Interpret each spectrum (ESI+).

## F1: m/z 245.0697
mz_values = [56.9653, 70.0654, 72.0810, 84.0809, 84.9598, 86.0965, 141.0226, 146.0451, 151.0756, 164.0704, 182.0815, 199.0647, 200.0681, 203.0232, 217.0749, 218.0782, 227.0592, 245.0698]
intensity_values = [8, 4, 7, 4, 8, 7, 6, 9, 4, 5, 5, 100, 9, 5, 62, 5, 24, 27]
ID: Reads as metal adduct ion. Confidence 0.85. Elutes at 0.9 min.

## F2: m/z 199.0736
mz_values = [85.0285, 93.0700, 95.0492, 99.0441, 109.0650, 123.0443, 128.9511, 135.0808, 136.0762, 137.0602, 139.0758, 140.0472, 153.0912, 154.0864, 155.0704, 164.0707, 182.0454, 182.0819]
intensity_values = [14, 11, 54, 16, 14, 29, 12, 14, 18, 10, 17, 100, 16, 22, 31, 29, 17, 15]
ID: Fragments with one fitting formula: 137.0602 C8H9O2+, 136.0762 C8H10NO+, 135.0808 C9H11O+, 123.0443 C7H7O2+, 109.0650 C7H9O+, 99.0441 C5H7O2+, 95.0492 C6H7O+, 93.0700 C7H9+, 85.0285 C4H5O2+. Commonly read as 136.0762 (tyrosine immonium), though other structures fit. No confident formula. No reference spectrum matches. Elutes at 1.0 min.

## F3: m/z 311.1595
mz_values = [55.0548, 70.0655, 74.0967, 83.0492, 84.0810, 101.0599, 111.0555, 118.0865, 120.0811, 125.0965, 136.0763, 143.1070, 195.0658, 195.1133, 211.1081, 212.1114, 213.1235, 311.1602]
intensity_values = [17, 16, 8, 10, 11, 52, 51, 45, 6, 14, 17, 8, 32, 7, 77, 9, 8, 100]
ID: Candidate ion formulas, none certain: C15H23N2O5+ (93% of fragment height). The first would be C15H22N2O5 as [M+H]+. Assuming C15H23N2O5+: fragments: 213.1235 C10H17N2O3+, 211.1081 C10H15N2O3+, 195.1133 C10H15N2O2+, 195.0658 C10H11O4+, 143.1070 C8H15O2+, 136.0763 C8H10NO+, 125.0965 C8H13O+, 120.0811 C8H10N+, 118.0865 C5H12NO2+, 111.0555 C5H7N2O+, 101.0599 C5H9O2+, 84.0810 C5H10N+, 83.0492 C5H7O+, 74.0967 C4H12N+, 70.0655 C4H8N+, 55.0548 C4H7+. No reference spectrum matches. Elutes at 1.0 min.

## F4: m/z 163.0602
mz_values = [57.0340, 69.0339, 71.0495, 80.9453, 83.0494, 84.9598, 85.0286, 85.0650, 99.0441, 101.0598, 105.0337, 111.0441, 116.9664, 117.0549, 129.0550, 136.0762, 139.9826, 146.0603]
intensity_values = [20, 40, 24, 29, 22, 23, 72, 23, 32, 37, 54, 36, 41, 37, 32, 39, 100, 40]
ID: Composition C6H11O5+; not identified further. Elutes at 1.0 min.

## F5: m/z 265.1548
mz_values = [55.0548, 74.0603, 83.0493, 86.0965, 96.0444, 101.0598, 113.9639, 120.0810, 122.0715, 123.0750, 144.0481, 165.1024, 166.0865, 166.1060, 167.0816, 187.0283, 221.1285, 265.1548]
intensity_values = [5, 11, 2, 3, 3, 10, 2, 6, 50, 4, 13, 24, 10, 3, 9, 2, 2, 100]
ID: Tentative composition C14H21N2O3+. A better scan would help confirm this. Confidence 0.81. Elutes at 1.0 min.
Peak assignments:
  55.0548 = C4H7+
  74.0603 = C3H8NO+
  83.0493 = C5H7O+
  86.0965 = C5H12N+
  96.0444 = C5H6NO+
  101.0598 = C5H9O2+
  120.0810 = C8H10N+
  165.1024 = C9H13N2O+
  166.0865 = C9H12NO2+ (C5H9NO lost)
  167.0816 = C8H11N2O2+ (C6H10O lost)
  265.1548 = precursor

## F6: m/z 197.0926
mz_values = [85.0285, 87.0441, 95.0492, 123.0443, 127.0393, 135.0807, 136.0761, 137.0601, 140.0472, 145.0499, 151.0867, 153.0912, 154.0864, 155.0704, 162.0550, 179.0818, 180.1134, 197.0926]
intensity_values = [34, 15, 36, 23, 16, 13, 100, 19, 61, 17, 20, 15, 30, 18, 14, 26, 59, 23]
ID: Mass differences fit H2O to 179.0818, H2O + NH3 to 162.0550, HNCO to 154.0864, CH2O2 to 151.0867. Fragments with one fitting formula: 155.0704 C8H11O3+, 154.0864 C8H12NO2+, 151.0867 C8H11N2O+, 137.0601 C8H9O2+, 136.0761 C8H10NO+, 135.0807 C9H11O+, 127.0393 C6H7O3+, 123.0443 C7H7O2+, 95.0492 C6H7O+, 87.0441 C4H7O2+, 85.0285 C4H5O2+. Commonly read as 136.0761 (tyrosine immonium), though other structures fit. No confident formula. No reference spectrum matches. Elutes at 1.0 min.

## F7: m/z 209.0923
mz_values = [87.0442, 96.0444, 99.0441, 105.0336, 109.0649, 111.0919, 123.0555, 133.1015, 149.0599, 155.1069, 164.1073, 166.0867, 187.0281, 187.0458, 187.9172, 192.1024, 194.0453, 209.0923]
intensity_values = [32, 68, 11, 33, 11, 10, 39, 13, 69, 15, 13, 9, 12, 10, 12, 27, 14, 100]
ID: Tentatively Allobarbital, C=CCC1(CC=C)C(=O)NC(=O)NC1=O or a related isomer (C10H12N2O3, [M+H]+). Confidence 0.61. Elutes at 1.0 min.
Peak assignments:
  87.0442 = C4H7O2+
  96.0444 = C5H6NO+
  99.0441 = C5H7O2+
  105.0336 = C7H5O+
  109.0649 = C7H9O+
  111.0919 = C6H11N2+ (C4H2O3 lost)
  123.0555 = C6H7N2O+ (C4H6O2 lost)
  149.0599 = C9H9O2+ (CH4N2O lost)
  166.0867 = C9H12NO2+ (HNCO lost)
  209.0923 = precursor
Chance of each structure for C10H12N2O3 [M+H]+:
  Allobarbital, C=CCC1(CC=C)C(=O)NC(=O)NC1=O: 30%
  something else: 70%

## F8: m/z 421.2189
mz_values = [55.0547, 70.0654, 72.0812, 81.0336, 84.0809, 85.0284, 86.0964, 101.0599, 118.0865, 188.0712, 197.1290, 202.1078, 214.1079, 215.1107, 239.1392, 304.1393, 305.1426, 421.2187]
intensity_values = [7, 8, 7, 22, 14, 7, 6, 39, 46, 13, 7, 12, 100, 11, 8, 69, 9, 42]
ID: Fragments with one fitting formula: 118.0865 C5H12NO2+, 101.0599 C5H9O2+, 86.0964 C5H12N+, 85.0284 C4H5O2+, 84.0809 C5H10N+, 81.0336 C5H5O+, 72.0812 C4H10N+, 70.0654 C4H8N+, 55.0547 C4H7+. Candidate ion formulas, none certain: C18H33N2O9+ (89% of fragment height). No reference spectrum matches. Elutes at 1.0 min.

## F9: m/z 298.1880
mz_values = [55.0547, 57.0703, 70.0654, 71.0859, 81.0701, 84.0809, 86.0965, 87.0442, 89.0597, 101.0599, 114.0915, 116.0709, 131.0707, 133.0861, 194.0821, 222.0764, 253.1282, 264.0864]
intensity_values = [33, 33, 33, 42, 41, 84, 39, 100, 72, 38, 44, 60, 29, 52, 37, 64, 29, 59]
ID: Fragments with one fitting formula: 133.0861 C6H13O3+, 114.0915 C6H12NO+, 89.0597 C4H9O2+, 87.0442 C4H7O2+, 86.0965 C5H12N+, 84.0809 C5H10N+, 81.0701 C6H9+, 71.0859 C5H11+, 70.0654 C4H8N+, 57.0703 C4H9+, 55.0547 C4H7+. Commonly read as 133.0861 (polyethylene glycol unit), 89.0597 (polyethylene glycol unit), 86.0965 (leucine or isoleucine immonium), though other structures fit. No confident formula. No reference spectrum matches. Elutes at 1.1 min.

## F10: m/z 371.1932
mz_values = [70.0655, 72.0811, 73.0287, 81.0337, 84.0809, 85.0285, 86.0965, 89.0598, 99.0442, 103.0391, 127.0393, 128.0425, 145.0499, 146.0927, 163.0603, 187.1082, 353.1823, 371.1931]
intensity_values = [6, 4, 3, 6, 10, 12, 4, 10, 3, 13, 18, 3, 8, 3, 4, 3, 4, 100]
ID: Tentative composition C16H27N4O6+. A better scan would help confirm this. Confidence 0.80. Elutes at 1.1 min.
Peak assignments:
  70.0655 = C4H8N+
  72.0811 = C4H10N+
  73.0287 = C3H5O2+
  81.0337 = C5H5O+
  84.0809 = C5H10N+
  85.0285 = C4H5O2+
  86.0965 = C5H12N+
  89.0598 = C4H9O2+
  99.0442 = C5H7O2+
  103.0391 = C4H7O3+
  127.0393 = C6H7O3+
  145.0499 = C6H9O4+
  146.0927 = C5H12N3O2+
  163.0603 = C6H11O5+
  187.1082 = C8H15N2O3+
  353.1823 = C16H25N4O5+ (H2O lost)
  371.1931 = precursor

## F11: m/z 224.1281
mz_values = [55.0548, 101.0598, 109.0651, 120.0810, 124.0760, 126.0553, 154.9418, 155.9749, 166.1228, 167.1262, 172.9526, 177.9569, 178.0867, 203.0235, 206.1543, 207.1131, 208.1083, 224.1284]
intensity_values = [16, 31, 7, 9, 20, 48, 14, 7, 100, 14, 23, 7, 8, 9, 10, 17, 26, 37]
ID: Tentative composition C12H18NO3+. Confidence 0.77. Elutes at 1.1 min.
Peak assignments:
  55.0548 = C4H7+
  101.0598 = C5H9O2+
  109.0651 = C7H9O+
  120.0810 = C8H10N+
  124.0760 = C7H10NO+
  126.0553 = C6H8NO2+ (C6H10O lost)
  166.1228 = C10H16NO+ (C2H2O2 lost)
  178.0867 = C10H12NO2+ (C2H6O lost)
  224.1284 = precursor

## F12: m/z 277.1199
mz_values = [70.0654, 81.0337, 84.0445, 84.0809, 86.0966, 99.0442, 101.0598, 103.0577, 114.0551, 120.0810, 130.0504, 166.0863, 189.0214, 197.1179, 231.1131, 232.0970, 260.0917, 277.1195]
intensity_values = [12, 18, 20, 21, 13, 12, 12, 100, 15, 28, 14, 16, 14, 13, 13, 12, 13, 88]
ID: Fragments with one fitting formula: 130.0504 C5H8NO3+, 120.0810 C8H10N+, 114.0551 C5H8NO2+, 101.0598 C5H9O2+, 99.0442 C5H7O2+, 86.0966 C5H12N+, 84.0809 C5H10N+, 84.0445 C4H6NO+, 81.0337 C5H5O+, 70.0654 C4H8N+. Commonly read as 120.0810 (phenylalanine immonium), 84.0809 (lysine or pipecolate immonium), 84.0445 (glutamate or glutamine fragment), though other structures fit. No confident formula. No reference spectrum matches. Elutes at 1.1 min.

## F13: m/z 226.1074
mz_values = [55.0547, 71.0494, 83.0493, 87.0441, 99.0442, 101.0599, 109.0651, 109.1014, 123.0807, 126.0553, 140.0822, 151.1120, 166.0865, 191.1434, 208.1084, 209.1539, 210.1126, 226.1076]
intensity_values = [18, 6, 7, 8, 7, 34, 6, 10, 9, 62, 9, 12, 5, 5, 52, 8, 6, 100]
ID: C11H16NO4+; most likely C11H15NO4 as [M+H]+. No structure assigned. Confidence 0.85. Elutes at 1.1 min.
Peak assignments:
  55.0547 = C4H7+
  71.0494 = C4H7O+
  83.0493 = C5H7O+
  87.0441 = C4H7O2+
  99.0442 = C5H7O2+
  101.0599 = C5H9O2+
  109.0651 = C7H9O+
  109.1014 = C8H13+
  123.0807 = C8H11O+
  126.0553 = C6H8NO2+
  151.1120 = C10H15O+ (CHNO3 lost)
  166.0865 = C9H12NO2+ (C2H4O2 lost)
  226.1076 = precursor

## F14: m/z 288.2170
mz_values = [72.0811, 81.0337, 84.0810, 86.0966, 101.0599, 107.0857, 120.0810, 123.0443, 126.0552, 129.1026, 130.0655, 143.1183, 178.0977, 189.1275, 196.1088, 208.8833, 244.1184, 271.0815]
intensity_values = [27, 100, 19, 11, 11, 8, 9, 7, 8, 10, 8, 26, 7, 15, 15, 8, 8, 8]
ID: Tentative composition C15H30NO4+. Confidence 0.65. Elutes at 1.2 min.
Peak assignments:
  72.0811 = C4H10N+
  81.0337 = C5H5O+
  84.0810 = C5H10N+
  86.0966 = C5H12N+
  101.0599 = C5H9O2+
  107.0857 = C8H11+
  120.0810 = C8H10N+
  123.0443 = C7H7O2+
  126.0552 = C6H8NO2+
  130.0655 = C9H8N+
  189.1275 = C13H17O+ (C2H13NO3 lost)

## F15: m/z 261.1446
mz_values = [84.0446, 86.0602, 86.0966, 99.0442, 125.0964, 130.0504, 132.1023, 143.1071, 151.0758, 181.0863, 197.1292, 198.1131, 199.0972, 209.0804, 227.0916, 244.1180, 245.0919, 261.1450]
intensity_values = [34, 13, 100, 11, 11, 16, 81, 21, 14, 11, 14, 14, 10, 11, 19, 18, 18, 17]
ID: Likely gamma-Glutamylleucine, CC(C)CC(NC(=O)CCC(N)C(=O)O)C(=O)O or a close isomer (C11H20N2O5, [M+H]+). Class: Carboxylic acids and derivatives. Confidence 0.73. Elutes at 1.2 min.
Peak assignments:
  84.0446 = C4H6NO+
  86.0602 = C4H8NO+
  86.0966 = C5H12N+
  99.0442 = C5H7O2+
  125.0964 = C8H13O+
  130.0504 = C5H8NO3+
  132.1023 = C6H14NO2+
  143.1071 = C8H15O2+
  151.0758 = C9H11O2+
  181.0863 = C10H13O3+ (CH8N2O2 lost)
  197.1292 = C10H17N2O2+ (CH2O2 + H2O lost)
  198.1131 = C10H16NO3+ (CH5NO2 lost)
  199.0972 = C10H15O4+ (CH6N2O lost)
  244.1180 = C11H18NO5+ (NH3 lost)
  261.1450 = precursor
Chance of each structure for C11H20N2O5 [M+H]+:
  gamma-Glutamylleucine, CC(C)CC(NC(=O)CCC(N)C(=O)O)C(=O)O: 35%
  gamma-Glu-Ile, CCC(C)C(NC(=O)CCC(N)C(=O)O)C(=O)O: 14%
  2-[[(4S)-4-amino-4-carboxybutanoyl]amino]hexanoic acid, CCCCC(NC(=O)CCC(N)C(=O)O)C(=O)O: 3%
  something else: 48%

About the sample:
Source: Homo sapiens
Acquired on: Q Exactive
Study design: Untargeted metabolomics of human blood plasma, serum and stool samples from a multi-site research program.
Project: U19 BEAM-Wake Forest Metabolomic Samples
